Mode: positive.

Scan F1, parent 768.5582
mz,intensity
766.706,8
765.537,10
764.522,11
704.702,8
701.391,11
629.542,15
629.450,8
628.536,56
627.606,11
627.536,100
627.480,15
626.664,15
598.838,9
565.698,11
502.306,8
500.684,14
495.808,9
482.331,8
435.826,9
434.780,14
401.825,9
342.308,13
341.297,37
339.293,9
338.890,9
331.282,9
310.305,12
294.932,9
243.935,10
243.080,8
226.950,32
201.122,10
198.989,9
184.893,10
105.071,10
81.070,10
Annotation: Probably PE 38:4, C43H78NO8P, as [M+H]+. It comes off at 447 s.

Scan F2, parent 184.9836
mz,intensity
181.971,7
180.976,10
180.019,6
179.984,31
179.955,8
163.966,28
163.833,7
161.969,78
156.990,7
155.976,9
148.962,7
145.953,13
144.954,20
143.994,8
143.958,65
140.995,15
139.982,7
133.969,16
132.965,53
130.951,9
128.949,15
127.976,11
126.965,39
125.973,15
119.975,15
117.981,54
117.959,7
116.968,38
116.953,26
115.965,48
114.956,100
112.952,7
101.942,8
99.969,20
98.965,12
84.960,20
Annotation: Likely inorganic or metal-containing ion. It comes off at 451 s.

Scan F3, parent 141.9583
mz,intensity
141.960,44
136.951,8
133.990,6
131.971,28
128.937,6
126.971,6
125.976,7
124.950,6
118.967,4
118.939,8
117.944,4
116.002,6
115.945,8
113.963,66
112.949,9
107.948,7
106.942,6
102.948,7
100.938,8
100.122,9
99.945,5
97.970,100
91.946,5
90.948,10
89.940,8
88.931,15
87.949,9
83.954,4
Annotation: Likely inorganic or metal-containing ion. It comes off at 455 s.

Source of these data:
Sample origin: Homo sapiens
Mass spectrometer: maXis
Study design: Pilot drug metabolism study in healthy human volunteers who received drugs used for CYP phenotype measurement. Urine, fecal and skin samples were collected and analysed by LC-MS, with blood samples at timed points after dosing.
Title: DrugMetabolism
Keywords: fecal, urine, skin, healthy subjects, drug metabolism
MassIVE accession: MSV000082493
